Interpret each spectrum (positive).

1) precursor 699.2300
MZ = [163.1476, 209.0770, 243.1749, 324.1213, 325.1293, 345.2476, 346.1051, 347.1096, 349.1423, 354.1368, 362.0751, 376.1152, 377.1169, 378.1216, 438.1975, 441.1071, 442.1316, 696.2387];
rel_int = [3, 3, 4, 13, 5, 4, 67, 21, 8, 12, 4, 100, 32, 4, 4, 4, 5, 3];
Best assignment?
Formula: undetermined. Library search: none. Elutes at 6.5 min.

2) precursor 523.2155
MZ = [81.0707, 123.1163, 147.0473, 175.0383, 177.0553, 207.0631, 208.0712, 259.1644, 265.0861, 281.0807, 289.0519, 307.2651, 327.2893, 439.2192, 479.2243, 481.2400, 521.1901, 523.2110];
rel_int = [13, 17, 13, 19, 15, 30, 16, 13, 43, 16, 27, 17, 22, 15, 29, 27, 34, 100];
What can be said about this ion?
Neutral losses: CO2 to 479.2243. Low-mass fragments fit 123.1163 C9H15+. Formula: undetermined. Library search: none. Elutes at 3.3 min.

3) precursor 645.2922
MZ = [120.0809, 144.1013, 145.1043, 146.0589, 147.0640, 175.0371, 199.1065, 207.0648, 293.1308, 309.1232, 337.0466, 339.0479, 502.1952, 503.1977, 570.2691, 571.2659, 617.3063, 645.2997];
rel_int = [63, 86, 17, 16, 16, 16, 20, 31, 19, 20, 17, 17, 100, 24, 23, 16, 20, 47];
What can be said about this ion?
Low-mass fragments fit 120.0809 C8H10N+. Often a marker: 120.0809 (phenylalanine immonium); isomers are possible. Formula: undetermined. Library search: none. Elutes at 3.0 min.

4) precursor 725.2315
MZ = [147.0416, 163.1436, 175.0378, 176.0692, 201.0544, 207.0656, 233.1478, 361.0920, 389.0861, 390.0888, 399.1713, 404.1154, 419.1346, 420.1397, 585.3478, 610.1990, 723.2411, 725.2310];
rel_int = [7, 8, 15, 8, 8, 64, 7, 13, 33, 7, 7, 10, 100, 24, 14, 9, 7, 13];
label = ["", "", "C10H7O3+", "", "C12H9O3+", "C11H11O4+", "", "C18H17O8+", "C19H17O9+", "", "", "", "C21H23O9+", "", "", "", "", "precursor"]
Identity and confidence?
Tentative composition C33H41O18+. This scan alone may not settle the call. Elutes at 4.1 min.
Possible structures for C33H40O18 [M+H]+ (probability): 24% Natsudaidain 3-(4-O-3-hydroxy-3-methylglutaroylglucoside), COc1ccc(-c2oc3c(OC)c(OC)c(OC)c(OC)c3c(=O)c2OC2OC(CO)C(OC(=O)CC(C)(O)CC(=O)O)C(O)C2O)cc1OC | 14% COc1ccc(-c2oc3c(OC)c(OC)c(OC)c(OC)c3c(=O)c2OC2OC(COC(=O)CC(C)(O)CC(=O)O)C(O)C(O)C2O)cc1OC | 62% something else

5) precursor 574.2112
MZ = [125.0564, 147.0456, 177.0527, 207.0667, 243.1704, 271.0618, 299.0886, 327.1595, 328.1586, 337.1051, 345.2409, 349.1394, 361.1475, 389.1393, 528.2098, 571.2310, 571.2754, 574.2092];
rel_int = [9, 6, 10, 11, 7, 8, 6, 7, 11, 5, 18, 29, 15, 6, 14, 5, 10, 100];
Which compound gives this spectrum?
Formula: undetermined. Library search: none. Elutes at 2.9 min.

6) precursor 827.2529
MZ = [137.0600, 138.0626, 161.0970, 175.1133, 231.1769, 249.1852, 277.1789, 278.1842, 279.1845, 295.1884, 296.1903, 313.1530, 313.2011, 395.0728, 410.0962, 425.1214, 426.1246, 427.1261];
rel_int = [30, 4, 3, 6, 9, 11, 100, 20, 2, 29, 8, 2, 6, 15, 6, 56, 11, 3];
label = ["C8H9O2+", "", "", "", "", "C16H25O2+", "C17H25O3+", "", "", "", "", "", "C17H29O5+", "", "", "", "", ""]
What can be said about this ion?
Tentatively Nobiletin, COc1ccc(-c2cc(=O)c3c(OC)c(OC)c(OC)c(OC)c3o2)cc1OC (C21H22O8, [2M+Na]+). Another ion of the same compound would help confirm this. Elutes at 5.3 min.

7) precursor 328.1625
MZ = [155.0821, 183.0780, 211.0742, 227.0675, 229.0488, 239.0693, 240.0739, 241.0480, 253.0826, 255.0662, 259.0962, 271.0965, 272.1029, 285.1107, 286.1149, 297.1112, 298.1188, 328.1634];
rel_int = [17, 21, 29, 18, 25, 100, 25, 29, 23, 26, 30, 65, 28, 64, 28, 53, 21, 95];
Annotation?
Likely calcium adduct ion: CaC15H30NO2S+. Elutes at 5.5 min.

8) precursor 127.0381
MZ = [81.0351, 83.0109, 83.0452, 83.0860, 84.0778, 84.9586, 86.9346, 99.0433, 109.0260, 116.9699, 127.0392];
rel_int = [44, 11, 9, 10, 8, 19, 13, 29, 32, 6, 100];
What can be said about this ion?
The ion is C6H7O3+. This scan alone may not settle the call. Elutes at 2.1 min.

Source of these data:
Organism: Citrus sinensis
MS platform: maXis 4G
Preparation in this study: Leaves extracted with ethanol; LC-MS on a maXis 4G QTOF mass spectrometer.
Extract: ethanol
Method: maXis 4G LC-MS
Material: leaf
Project: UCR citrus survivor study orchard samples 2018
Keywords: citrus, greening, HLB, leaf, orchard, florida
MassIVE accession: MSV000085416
